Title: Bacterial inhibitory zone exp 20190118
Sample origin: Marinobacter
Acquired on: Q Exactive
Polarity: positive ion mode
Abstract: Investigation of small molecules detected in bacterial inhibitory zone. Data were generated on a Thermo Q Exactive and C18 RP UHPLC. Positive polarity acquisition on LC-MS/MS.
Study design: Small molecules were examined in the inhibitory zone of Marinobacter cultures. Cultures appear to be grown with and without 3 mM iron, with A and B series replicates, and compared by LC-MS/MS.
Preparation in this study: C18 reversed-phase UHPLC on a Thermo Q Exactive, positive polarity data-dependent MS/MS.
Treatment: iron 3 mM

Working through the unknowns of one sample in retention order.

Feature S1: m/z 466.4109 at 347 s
strong (>30%): 85.101 [C6H13+] 89.060 103.075 [C5H11O2+]
medium (5-30%): 271.263 147.102 [C7H15O3+] 449.384 [C25H53O6+] 99.117 [C7H15+] 87.081 [C5H11O+] 97.065 [C6H9O+] 227.237 [C15H31O+]
Identity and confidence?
Ion C25H56NO6+, likely [M+NH4]+ of C25H52O6; structure open. Confidence 0.88.
Possible structures for C25H52O6 [M+NH4]+ (probability): CCCCCCCCCCCCOCC(C)OCC(C)OCC(C)OCCOCCO (14%); other (86%)

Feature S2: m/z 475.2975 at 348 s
strong (>30%): 363.172 [C20H28O4P+] 251.047 [C12H12O4P+] 307.109 [C16H20O4P+]
medium (5-30%): 419.233 [C24H36O4P+] 123.042
weak (<5%): 137.057 197.078
What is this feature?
Tentatively bis(2,4-ditert-butylphenyl) hydrogen phosphate, CC(C)(C)c1ccc(OP(=O)(O)Oc2ccc(C(C)(C)C)cc2C(C)(C)C)c(C(C)(C)C)c1 (C28H43O4P, [M+H]+). Confidence 0.59.
Possible structures for C28H43O4P [M+H]+ (probability): bis(2,4-ditert-butylphenyl) hydrogen phosphate, CC(C)(C)c1ccc(OP(=O)(O)Oc2ccc(C(C)(C)C)cc2C(C)(C)C)c(C(C)(C)C)c1 (59%); other (41%)

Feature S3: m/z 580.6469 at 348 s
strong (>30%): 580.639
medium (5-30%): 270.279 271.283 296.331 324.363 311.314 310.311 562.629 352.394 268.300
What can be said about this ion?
No formula scored well. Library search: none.

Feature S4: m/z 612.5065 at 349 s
strong (>30%): 85.101 [C6H13+] 89.060 103.075 [C5H11O2+] 271.263 [C17H35O2+]
medium (5-30%): 87.081 [C5H11O+] 147.102 [C7H15O3+] 133.086 131.107 [C7H15O2+] 97.101 [C7H13+] 99.117 [C7H15+]
Annotation?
Ion formula probably C32H70NO9+. Confidence 0.75.
Possible structures for C32H66O9 [M+NH4]+ (probability): CCCCCCCCCCCCOCC(C)OCC(C)OCC(C)OCC(C)OCCOCCOCCOCCO (10%); other (90%)

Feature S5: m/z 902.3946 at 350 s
strong (>30%): 119.086 [C9H11+ (piece *C(C)(C)c1ccccc1)] 91.054 [C7H7+] 885.368 [C53H59O8P2+]
medium (5-30%): 767.290 [C44H49O8P2+] 689.243 [C38H43O8P2+] 807.321 [C47H53O8P2+] 649.212 83.049 [C5H7O+] 377.055 [C14H19O8P2+] 571.165 [C29H33O8P2+]
Identity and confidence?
Likely CC(C)(c1ccccc1)c1ccc(OP2(=O)OCC3(CO2)COP(=O)(Oc2ccc(C(C)(C)c4ccccc4)cc2C(C)(C)c2ccccc2)OC3)c(C(C)(C)c2ccccc2)c1 (C53H58O8P2, [M+NH4]+). Confidence 0.72.

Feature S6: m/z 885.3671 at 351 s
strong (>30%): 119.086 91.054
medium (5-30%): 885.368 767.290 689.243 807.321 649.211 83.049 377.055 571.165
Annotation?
Low-mass fragments fit 119.086 C9H11+, 91.054 C7H7+, 83.049 C5H7O+. Often a marker: 91.054 (benzyl or tropylium); isomers are possible. No formula scored well. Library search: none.

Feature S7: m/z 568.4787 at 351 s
strong (>30%): 85.101 [C6H13+] 89.060 103.075 [C5H11O2+] 271.263 [C17H35O2+]
medium (5-30%): 87.081 [C5H11O+] 147.102 [C7H15O3+] 99.117 [C7H15+] 227.237 [C15H31O+] 97.101 [C7H13+] 133.086
What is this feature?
Tentatively CCCCCCCCCCCCCCOCC(C)OCC(C)OCCOCCOCCOCCOCCO or a related isomer (C30H62O8, [M+NH4]+). Confidence 0.50.

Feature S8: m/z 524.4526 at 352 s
strong (>30%): 85.101 [C6H13+] 103.075 [C5H11O2+] 89.060 271.263 [C17H35O2+]
medium (5-30%): 87.081 [C5H11O+] 97.101 [C7H13+] 147.102 [C7H15O3+] 99.117 [C7H15+] 227.237 [C15H31O+] 131.107 [C7H15O2+]
What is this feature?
Tentatively CCCCCCCCCCCCOCC(C)OCC(C)OCC(C)OCC(C)OCCOCCO or a related isomer (C28H58O7, [M+NH4]+). Confidence 0.51.
Possible structures for C28H58O7 [M+NH4]+ (probability): CCCCCCCCCCCCOCC(C)OCC(C)OCC(C)OCC(C)OCCOCCO (27%); other (73%)

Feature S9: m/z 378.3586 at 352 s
strong (>30%): 85.101 [C6H13+]
medium (5-30%): 97.065 [C6H9O+] 89.060 337.330 99.044 [C5H7O2+] 100.112 117.091 [C6H13O2+] 95.086 [C7H11+] 113.060 [C6H9O2+] 285.279 [C18H37O2+]
Identity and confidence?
Ion C21H48NO4+, likely [M+NH4]+ of C21H44O4; structure open. Class: Organooxygen compounds. A better scan would help confirm this. Confidence 0.87.
Possible structures for C21H44O4 [M+NH4]+ (probability): 1-[1-(1-dodecoxypropan-2-yloxy)propan-2-yloxy]propan-2-ol, CCCCCCCCCCCCOCC(C)OCC(C)OCC(C)O (45%); 2-[2-(2-pentadecoxyethoxy)ethoxy]ethanol, CCCCCCCCCCCCCCCOCCOCCOCCO (4%); 2-[2-(2-dodecoxypropoxy)propoxy]propan-1-ol, CCCCCCCCCCCCOC(C)COC(C)COC(C)CO (3%); other (48%)

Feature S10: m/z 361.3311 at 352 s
strong (>30%): 85.101 [C6H13+]
medium (5-30%): 117.070 245.097 95.086 [C7H11+] 117.091 [C6H13O2+] 109.101 [C8H13+] 97.065 [C6H9O+] 229.102 81.070 [C6H9+] 99.117 [C7H15+]
What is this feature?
Ion formula probably C21H45O4+. Confidence 0.53.

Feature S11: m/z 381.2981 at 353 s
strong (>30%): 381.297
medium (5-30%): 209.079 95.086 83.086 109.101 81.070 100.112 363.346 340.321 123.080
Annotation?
Low-mass fragments fit 109.101 C8H13+, 100.112 C6H14N+, 95.086 C7H11+, 83.086 C6H11+, 81.070 C6H9+. No formula scored well. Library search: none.

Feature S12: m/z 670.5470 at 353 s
strong (>30%): 85.101 [C6H13+] 89.060 103.075 [C5H11O2+] 271.263 [C17H35O2+]
medium (5-30%): 87.081 [C5H11O+] 147.102 [C7H15O3+] 131.107 [C7H15O2+] 97.101 [C7H13+] 111.117 [C8H15+] 99.117 [C7H15+]
Identity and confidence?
Tentatively CCCCCCCCCCCCOCC(C)OCC(C)OCC(C)OCC(C)OCC(C)OCCOCCOCCOCCO or a related isomer (C35H72O10, [M+NH4]+). Class: Organooxygen compounds. Confidence 0.52.

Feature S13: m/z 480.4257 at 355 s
strong (>30%): 85.101 [C6H13+] 103.075 [C5H11O2+]
medium (5-30%): 117.091 [C6H13O2+] 227.237 [C15H31O+] 89.060 271.263 285.279 99.117 [C7H15+] 463.400 [C26H55O6+] 87.081 [C5H11O+]
Best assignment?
Ion C26H58NO6+, likely [M+NH4]+ of C26H54O6; structure open. Confidence 0.86.
Possible structures for C26H54O6 [M+NH4]+ (probability): CCCCCCCCCCCCOCCOCC(C)OCC(C)OCC(C)OCC(C)O (in silico) (10%); other (90%)

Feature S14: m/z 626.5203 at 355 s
strong (>30%): 85.101 [C6H13+] 103.075 [C5H11O2+] 89.060 271.263 [C17H35O2+]
medium (5-30%): 87.081 [C5H11O+] 147.102 [C7H15O3+] 131.107 [C7H15O2+] 97.101 [C7H13+] 111.117 [C8H15+] 227.237 [C15H31O+]
What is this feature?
Tentatively CCCCCCCCCCCCOCC(C)OCC(C)OCC(C)OCC(C)OCC(C)OCCOCCOCCO or a related isomer (C33H68O9, [M+NH4]+). Confidence 0.52.
Possible structures for C33H68O9 [M+NH4]+ (probability): CCCCCCCCCCCCOCC(C)OCC(C)OCC(C)OCC(C)OCC(C)OCCOCCOCCO (27%); other (73%)

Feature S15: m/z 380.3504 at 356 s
strong (>30%): 100.112 [C6H14N+] 380.352 [C24H46NO2+ precursor]
medium (5-30%): 83.086 [C6H11+] 284.295 [C18H38NO+] 97.101 [C7H13+] 95.086 [C7H11+] 281.248 [C18H33O2+] 81.070 [C6H9+] 245.227 109.101 [C8H13+]
What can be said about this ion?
Ion C24H46NO2+, likely [M+H]+ of C24H45NO2; structure open. Confidence 0.85.
